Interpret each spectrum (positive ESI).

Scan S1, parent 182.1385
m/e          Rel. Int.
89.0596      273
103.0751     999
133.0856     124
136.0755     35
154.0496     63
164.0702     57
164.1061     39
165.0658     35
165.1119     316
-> [M+NH4]+ of C7H16O4, probably Triethylene glycol monomethyl ether, COCCOCCOCCO. Class: Organooxygen compounds. Eluted at 2.0 min.
Fragment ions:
  165.1119 C7H17O4+ (loss of NH3)
  103.0751 C5H11O2+ from *CCOCCOC
  89.0596 C4H9O2+ (loss of C3H11NO2)
Chance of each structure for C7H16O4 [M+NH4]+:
  Triethylene glycol monomethyl ether, COCCOCCOCCO: 0.80
  none of these: 0.20

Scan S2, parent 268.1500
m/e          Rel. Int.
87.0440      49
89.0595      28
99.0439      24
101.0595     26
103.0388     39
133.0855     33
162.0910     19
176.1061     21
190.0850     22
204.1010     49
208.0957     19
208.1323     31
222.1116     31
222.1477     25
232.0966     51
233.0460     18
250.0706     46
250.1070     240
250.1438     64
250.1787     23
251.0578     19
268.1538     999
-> Fragments with one fitting formula: 103.0388 C4H7O3+, 101.0595 C5H9O2+, 99.0439 C5H7O2+, 89.0595 C4H9O2+, 87.0440 C4H7O2+. No formula scored well. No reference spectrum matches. Eluted at 2.1 min.

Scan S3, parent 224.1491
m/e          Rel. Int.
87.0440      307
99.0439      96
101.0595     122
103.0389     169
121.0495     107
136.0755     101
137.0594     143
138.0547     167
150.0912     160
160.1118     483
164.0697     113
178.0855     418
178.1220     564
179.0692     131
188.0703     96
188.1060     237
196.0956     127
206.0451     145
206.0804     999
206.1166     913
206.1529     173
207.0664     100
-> Best ion formula, uncertain: C9H22NO5+. The call may need more than this one scan. Eluted at 2.1 min.

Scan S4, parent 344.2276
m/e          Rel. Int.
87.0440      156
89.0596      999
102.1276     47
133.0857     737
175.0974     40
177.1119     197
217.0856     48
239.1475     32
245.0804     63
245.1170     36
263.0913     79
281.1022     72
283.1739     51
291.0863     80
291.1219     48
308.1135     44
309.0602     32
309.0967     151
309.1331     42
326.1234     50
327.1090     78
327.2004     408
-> Likely heptaethylene glycol, OCCOCCOCCOCCOCCOCCOCCO or a close isomer (C14H30O8, [M+NH4]+). Eluted at 2.2 min.
Fragment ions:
  327.2004 C14H31O8+ (loss of NH3)
  283.1739 C12H27O7+ (loss of C2H7NO)
  177.1119 C8H17O4+
  89.0596 C4H9O2+
  87.0440 C4H7O2+
Chance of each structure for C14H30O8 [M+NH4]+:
  heptaethylene glycol, OCCOCCOCCOCCOCCOCCOCCO: 0.15
  none of these: 0.85

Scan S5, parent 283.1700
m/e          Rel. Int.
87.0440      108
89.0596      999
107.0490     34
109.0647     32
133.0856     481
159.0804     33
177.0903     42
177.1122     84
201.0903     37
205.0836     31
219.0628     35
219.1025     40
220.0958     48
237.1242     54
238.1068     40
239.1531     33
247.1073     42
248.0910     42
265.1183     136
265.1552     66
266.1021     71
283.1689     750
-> Fragments with one fitting formula: 89.0596 C4H9O2+, 87.0440 C4H7O2+. Often a marker: 89.0596 (polyethylene glycol unit); isomers are possible. No formula scored well. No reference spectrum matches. Eluted at 2.2 min.

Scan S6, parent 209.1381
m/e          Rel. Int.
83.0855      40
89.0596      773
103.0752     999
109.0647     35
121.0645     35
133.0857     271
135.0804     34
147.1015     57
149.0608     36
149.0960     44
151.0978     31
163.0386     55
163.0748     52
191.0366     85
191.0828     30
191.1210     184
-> [M+H]+ of C9H20O5, probably COCCOCCOCCOCCO. Class: Organooxygen compounds. Eluted at 2.3 min.
Fragment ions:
  147.1015 C7H15O3+ from *CCOCCOCCOC
  103.0752 C5H11O2+ from *CCOCCOC
  89.0596 C4H9O2+
  83.0855 C6H11+
Chance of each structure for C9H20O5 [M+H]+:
  COCCOCCOCCOCCO: 0.80
  none of these: 0.20

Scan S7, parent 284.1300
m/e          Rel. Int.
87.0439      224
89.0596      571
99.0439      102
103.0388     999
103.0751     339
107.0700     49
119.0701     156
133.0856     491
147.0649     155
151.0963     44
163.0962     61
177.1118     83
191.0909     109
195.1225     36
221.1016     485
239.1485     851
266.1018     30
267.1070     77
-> Fragments with one fitting formula: 119.0701 C5H11O3+, 103.0751 C5H11O2+, 103.0388 C4H7O3+, 99.0439 C5H7O2+, 89.0596 C4H9O2+, 87.0439 C4H7O2+. Often a marker: 89.0596 (polyethylene glycol unit); isomers are possible. No formula scored well. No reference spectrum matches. Eluted at 2.4 min.

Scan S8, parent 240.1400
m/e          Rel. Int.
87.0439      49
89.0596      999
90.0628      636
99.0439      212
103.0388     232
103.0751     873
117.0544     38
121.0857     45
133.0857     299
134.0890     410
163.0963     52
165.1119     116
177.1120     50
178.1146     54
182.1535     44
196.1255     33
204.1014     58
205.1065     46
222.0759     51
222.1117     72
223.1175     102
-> Fragments with one fitting formula: 165.1119 C7H17O4+. No formula scored well. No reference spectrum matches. Eluted at 2.4 min.

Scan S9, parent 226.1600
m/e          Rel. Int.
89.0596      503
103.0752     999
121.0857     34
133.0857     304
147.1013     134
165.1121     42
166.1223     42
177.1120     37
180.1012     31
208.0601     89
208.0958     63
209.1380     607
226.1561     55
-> No formula scored well. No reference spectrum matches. Eluted at 2.4 min.

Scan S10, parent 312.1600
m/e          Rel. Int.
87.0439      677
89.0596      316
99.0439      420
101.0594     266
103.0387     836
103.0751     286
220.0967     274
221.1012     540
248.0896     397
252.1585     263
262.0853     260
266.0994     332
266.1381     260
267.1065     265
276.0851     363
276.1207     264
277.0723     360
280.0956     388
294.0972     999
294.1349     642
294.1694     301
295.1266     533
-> Fragments with one fitting formula: 103.0751 C5H11O2+, 103.0387 C4H7O3+, 101.0594 C5H9O2+, 99.0439 C5H7O2+, 89.0596 C4H9O2+, 87.0439 C4H7O2+. Often a marker: 89.0596 (polyethylene glycol unit); isomers are possible. No formula scored well. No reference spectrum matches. Eluted at 2.5 min.

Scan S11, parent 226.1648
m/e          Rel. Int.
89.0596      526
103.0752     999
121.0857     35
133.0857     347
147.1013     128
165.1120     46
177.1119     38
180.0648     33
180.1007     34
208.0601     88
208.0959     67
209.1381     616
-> [M+NH4]+ of C9H20O5, probably COCCOCCOCCOCCO. Class: Organooxygen compounds. Eluted at 2.5 min.
Fragment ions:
  209.1381 C9H21O5+ (loss of NH3)
  165.1120 C7H17O4+ (loss of C2H7NO)
  147.1013 C7H15O3+ from *CCOCCOCCOC
  103.0752 C5H11O2+ from *CCOCCOC
  89.0596 C4H9O2+
Chance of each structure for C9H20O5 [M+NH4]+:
  COCCOCCOCCOCCO: 0.71
  none of these: 0.29

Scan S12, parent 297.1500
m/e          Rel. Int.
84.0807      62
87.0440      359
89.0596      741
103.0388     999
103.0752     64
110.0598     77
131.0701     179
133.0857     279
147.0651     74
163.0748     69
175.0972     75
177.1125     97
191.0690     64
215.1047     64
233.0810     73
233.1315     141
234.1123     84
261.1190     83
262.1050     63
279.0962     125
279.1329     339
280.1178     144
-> Fragments with one fitting formula: 131.0701 C6H11O3+, 103.0752 C5H11O2+, 103.0388 C4H7O3+, 89.0596 C4H9O2+, 87.0440 C4H7O2+, 84.0807 C5H10N+. Often a marker: 89.0596 (polyethylene glycol unit); isomers are possible. No formula scored well. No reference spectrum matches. Eluted at 2.6 min.

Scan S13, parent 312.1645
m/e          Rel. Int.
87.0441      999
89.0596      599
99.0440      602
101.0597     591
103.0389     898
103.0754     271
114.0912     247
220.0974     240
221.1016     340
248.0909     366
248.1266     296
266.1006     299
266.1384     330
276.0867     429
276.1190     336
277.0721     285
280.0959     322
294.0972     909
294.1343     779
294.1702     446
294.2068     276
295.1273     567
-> Best ion formula, uncertain: C12H26NO8+. This scan alone may not settle the call. Eluted at 2.6 min.

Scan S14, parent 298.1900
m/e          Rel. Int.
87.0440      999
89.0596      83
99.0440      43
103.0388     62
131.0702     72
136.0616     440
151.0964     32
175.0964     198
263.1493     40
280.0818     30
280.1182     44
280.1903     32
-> Fragments with one fitting formula: 89.0596 C4H9O2+, 87.0440 C4H7O2+. No formula scored well. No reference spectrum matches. Eluted at 2.6 min.

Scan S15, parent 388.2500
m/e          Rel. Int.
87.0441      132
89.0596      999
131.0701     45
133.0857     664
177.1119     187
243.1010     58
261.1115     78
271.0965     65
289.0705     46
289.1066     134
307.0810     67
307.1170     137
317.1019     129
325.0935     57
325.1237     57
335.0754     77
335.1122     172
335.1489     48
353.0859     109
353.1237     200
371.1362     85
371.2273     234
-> Fragments with one fitting formula: 89.0596 C4H9O2+, 87.0441 C4H7O2+. Often a marker: 89.0596 (polyethylene glycol unit); isomers are possible. Candidate ion formulas, none certain: C20H38NO4S+, score 0.22. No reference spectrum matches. Eluted at 2.6 min.

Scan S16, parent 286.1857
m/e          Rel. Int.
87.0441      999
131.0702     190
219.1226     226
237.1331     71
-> C11H28NO7+; most likely C11H24O7 as [M+NH4]+. No structure assigned. Eluted at 2.6 min.
Fragment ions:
  237.1331 C10H21O6+ (loss of CH7NO)
  219.1226 C10H19O5+ (loss of CH9NO2)
  131.0702 C6H11O3+
  87.0441 C4H7O2+
Chance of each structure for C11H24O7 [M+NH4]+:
  COC(O)COCCOCCOCCOCCO: 0.15
  none of these: 0.85

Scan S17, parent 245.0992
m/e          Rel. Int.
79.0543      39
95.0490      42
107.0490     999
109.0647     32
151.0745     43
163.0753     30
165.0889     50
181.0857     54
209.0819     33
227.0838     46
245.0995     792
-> C9H18NaO6+; most likely C9H18O6 as [M+Na]+. No structure assigned. Another ion of the same compound would help confirm this. Eluted at 2.7 min.
Fragment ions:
  245.0995 C9H18NaO6+ (precursor)
  165.0889 C8H14NaO2+ (loss of CH4O4)
  151.0745 C9H11O2+ (loss of H7NaO4)
  107.0490 C7H7O+
  95.0490 C6H7O+

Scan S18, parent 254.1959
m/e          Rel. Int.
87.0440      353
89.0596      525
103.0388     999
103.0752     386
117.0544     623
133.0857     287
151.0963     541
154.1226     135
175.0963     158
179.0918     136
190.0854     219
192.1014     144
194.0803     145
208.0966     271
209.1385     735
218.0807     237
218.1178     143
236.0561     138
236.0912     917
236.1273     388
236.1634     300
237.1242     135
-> C11H28NO5+; most likely C11H24O5 as [M+NH4]+. No structure assigned. This scan alone may not settle the call. Eluted at 2.7 min.
Fragment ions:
  209.1385 C9H21O5+ (loss of C2H7N)
  154.1226 C9H16NO+
  151.0963 C6H15O4+
  117.0544 C5H9O3+
  103.0752 C5H11O2+
  103.0388 C4H7O3+
  89.0596 C4H9O2+
  87.0440 C4H7O2+

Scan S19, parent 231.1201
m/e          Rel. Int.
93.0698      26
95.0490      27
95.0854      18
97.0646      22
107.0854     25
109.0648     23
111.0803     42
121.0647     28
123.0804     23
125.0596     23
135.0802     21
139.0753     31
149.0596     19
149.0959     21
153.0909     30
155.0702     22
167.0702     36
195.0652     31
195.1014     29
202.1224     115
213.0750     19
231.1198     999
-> Fragments with one fitting formula: 155.0702 C8H11O3+, 107.0854 C8H11+, 95.0854 C7H11+, 93.0698 C7H9+. No formula scored well. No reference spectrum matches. Eluted at 2.8 min.

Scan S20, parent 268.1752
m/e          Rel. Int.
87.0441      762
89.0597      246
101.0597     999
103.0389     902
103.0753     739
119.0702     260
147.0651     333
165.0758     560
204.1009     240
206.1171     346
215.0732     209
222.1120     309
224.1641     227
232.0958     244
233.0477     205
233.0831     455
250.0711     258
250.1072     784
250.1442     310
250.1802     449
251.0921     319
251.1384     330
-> Fragments with one fitting formula: 165.0758 C6H13O5+, 119.0702 C5H11O3+, 103.0753 C5H11O2+, 89.0597 C4H9O2+. Often a marker: 89.0597 (polyethylene glycol unit); isomers are possible. No formula scored well. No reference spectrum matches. Eluted at 2.8 min.

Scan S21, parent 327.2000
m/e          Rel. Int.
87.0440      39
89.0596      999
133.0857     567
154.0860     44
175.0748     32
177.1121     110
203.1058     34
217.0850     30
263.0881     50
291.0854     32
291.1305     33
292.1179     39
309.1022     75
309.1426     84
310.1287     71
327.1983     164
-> Tentatively heptaethylene glycol, OCCOCCOCCOCCOCCOCCOCCO or a related isomer (C14H30O8, [M+H]+). Eluted at 2.8 min.
Fragment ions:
  327.1983 C14H31O8+ (precursor)
  177.1121 C8H17O4+
  89.0596 C4H9O2+
Chance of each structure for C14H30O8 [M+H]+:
  heptaethylene glycol, OCCOCCOCCOCCOCCOCCOCCO: 0.14
  none of these: 0.86

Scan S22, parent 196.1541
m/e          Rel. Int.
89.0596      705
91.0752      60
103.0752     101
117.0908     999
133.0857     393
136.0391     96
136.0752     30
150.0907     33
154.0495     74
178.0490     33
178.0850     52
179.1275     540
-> [M+NH4]+ of C8H18O4, probably 2-[2-(2-Ethoxyethoxy)ethoxy]ethanol, CCOCCOCCOCCO. Class: Organooxygen compounds. Eluted at 2.9 min.
Fragment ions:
  179.1275 C8H19O4+ (loss of NH3)
  117.0908 C6H13O2+ from *CCOCCOCC
  103.0752 C5H11O2+ from *COCCOCC
  91.0752 C4H11O2+
  89.0596 C4H9O2+
Chance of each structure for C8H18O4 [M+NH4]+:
  2-[2-(2-Ethoxyethoxy)ethoxy]ethanol, CCOCCOCCOCCO: 0.73
  none of these: 0.27
